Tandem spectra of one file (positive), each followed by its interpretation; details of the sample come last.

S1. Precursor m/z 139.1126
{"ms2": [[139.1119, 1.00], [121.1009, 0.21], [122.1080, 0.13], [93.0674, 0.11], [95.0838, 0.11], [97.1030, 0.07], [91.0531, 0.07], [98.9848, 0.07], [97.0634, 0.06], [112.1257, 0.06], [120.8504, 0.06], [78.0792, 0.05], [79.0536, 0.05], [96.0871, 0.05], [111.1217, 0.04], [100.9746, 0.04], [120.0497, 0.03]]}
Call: Composition C9H15O+; not identified further. Eluted at 3.2 min.

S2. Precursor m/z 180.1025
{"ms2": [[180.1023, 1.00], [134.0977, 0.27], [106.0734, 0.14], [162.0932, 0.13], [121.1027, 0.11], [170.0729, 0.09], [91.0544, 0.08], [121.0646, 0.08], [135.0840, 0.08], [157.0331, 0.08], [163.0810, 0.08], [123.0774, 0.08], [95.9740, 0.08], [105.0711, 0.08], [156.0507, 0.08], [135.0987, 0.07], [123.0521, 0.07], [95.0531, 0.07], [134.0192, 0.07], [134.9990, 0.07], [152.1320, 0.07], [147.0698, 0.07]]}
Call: Likely formula C10H13NO2 ([M+H]+, ion C10H14NO2+). Eluted at 3.2 min.

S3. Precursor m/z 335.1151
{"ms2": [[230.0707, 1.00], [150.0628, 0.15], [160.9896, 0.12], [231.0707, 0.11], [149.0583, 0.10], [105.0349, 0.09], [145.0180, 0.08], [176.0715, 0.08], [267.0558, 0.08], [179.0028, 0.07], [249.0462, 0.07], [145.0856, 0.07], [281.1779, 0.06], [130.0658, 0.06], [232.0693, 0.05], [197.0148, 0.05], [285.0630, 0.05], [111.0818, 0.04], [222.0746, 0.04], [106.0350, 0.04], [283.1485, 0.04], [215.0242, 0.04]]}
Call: Unassigned. Eluted at 3.3 min.

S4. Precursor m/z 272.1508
{"ms2": [[149.0603, 1.00, "C9H9O2+"], [255.1589, 0.41], [150.0634, 0.23], [105.0337, 0.16, "C7H5O+"], [227.1586, 0.14], [237.1493, 0.14], [217.1598, 0.13], [169.0883, 0.12, "C9H13O3+"], [193.1259, 0.12, "C12H17O2+ loss of CH5NO3"], [219.1418, 0.12], [91.0556, 0.12, "C7H7+"], [162.1235, 0.11], [153.0939, 0.11, "C9H13O2+"], [141.1447, 0.10], [76.9242, 0.10], [224.0988, 0.10], [235.1262, 0.10], [155.1160, 0.10], [157.0532, 0.09], [175.0924, 0.09], [235.1658, 0.09], [256.1270, 0.09]]}
Call: [M+NH4]+ of C13H18O5; best candidate, uncertain: 2-[2-(2-hydroxyethoxy)ethoxy]ethyl benzoate, O=C(OCCOCCOCCO)c1ccccc1. Class: Benzene and substituted derivatives. This scan alone may not settle the call. (p = 0.69). Eluted at 3.4 min.
Possible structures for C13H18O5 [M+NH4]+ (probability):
  2-[2-(2-hydroxyethoxy)ethoxy]ethyl benzoate, O=C(OCCOCCOCCO)c1ccccc1 (0.69)
  other (0.31)

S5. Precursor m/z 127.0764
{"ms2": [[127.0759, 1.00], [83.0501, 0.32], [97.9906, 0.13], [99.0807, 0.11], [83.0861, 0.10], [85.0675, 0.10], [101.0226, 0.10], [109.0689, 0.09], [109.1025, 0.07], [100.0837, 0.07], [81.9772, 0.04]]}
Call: Likely formula C7H10O2 ([M+H]+, ion C7H11O2+). Eluted at 3.4 min.

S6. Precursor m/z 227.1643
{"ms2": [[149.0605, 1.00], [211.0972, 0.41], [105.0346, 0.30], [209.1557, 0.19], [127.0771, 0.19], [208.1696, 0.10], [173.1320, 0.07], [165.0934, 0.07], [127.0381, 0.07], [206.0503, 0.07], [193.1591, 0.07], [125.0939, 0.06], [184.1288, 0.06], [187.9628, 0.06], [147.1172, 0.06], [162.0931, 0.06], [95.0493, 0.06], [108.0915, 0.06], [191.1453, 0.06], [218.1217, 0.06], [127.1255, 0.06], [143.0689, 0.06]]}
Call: Ion formula probably C13H23O3+. This scan alone may not settle the call. Much of the strong signal is not assigned to this ion. Eluted at 3.6 min.

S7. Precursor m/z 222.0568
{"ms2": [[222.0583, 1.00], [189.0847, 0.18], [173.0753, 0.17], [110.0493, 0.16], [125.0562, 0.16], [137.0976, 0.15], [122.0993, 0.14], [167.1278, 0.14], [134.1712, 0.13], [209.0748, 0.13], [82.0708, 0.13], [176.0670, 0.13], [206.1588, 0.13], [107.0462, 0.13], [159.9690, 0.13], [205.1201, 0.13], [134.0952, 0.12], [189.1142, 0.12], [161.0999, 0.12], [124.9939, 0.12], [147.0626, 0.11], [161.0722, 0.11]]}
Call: Composition C9H13NNaO2S+; not identified further. Another ion of the same compound would help confirm this. Much of the strong signal is not assigned to this ion. Eluted at 3.7 min.

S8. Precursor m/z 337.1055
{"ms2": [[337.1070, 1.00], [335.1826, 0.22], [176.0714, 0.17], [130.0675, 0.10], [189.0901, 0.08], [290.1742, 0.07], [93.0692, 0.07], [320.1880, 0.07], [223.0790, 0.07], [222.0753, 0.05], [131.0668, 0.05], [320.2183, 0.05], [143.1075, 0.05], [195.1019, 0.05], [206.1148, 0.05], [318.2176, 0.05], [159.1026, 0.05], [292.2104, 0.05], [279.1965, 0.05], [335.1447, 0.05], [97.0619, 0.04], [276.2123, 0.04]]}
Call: Composition C18H18NaO5+; not identified further. Another ion of the same compound would help confirm this. Eluted at 3.8 min.

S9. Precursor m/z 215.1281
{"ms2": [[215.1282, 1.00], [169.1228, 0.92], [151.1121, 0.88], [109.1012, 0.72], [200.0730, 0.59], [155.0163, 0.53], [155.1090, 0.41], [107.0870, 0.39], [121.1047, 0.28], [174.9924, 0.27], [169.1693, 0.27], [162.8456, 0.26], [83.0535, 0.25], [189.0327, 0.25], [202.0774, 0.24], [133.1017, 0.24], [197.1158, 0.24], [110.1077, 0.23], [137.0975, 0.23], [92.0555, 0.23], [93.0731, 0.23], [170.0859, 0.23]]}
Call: Ion formula probably C11H19O4+. Eluted at 3.8 min.

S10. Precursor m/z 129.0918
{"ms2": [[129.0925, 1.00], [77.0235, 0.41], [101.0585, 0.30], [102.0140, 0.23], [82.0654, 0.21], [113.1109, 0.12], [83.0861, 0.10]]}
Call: Likely formula C7H12O2 ([M+H]+, ion C7H13O2+). Eluted at 3.9 min.

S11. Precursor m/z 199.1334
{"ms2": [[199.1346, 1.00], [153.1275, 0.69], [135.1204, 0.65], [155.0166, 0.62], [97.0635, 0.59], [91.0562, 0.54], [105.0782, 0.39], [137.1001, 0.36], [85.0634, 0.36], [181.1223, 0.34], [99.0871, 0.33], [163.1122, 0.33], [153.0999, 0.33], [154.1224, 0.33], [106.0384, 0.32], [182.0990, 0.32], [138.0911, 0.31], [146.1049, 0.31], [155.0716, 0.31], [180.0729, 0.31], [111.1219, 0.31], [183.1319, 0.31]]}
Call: Ion formula probably C11H19O3+. Much of the strong signal is not assigned to this ion. Eluted at 3.9 min.

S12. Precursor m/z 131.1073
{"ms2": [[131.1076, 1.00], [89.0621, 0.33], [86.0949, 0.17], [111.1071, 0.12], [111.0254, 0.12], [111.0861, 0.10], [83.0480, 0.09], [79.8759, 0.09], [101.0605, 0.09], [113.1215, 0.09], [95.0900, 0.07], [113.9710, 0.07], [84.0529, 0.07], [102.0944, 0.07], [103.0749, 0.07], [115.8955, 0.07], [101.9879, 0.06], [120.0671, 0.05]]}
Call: Neutral losses: C2H4 to 103.0749. By mass alone: 89.0621 C4H9O2+. Commonly read as 89.0621 (polyethylene glycol unit), though other structures fit. Eluted at 4.0 min.

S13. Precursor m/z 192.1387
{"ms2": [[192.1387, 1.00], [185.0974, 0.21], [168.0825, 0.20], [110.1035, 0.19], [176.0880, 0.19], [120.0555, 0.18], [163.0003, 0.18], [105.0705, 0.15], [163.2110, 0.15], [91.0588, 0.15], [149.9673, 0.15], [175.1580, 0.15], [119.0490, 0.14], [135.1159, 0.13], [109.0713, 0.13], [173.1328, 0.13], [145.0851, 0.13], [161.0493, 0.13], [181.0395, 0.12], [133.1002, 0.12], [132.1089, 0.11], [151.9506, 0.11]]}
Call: Ion formula probably C12H18NO+. This scan alone may not settle the call. Much of the strong signal is not assigned to this ion. Eluted at 4.2 min.

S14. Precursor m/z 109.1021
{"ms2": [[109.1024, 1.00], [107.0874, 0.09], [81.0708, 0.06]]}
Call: Ion formula probably C8H13+. Possibly formed in the source. Eluted at 4.2 min.

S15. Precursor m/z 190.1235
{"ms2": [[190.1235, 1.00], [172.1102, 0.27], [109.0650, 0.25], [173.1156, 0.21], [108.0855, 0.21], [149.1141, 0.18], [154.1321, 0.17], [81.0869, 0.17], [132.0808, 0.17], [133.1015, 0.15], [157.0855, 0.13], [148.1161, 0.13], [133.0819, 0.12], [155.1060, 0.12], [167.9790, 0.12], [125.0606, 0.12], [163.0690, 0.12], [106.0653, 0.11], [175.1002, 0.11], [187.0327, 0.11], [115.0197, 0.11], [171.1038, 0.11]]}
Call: Ion formula probably C12H16NO+. Eluted at 4.4 min.

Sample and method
Source: Homo sapiens
Instrument: maXis
Preparation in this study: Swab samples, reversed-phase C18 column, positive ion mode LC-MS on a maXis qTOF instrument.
Material: swab, mouth
Method: C18 column, positive mode, maXis
Data set: Surferbiome Morocco
Repository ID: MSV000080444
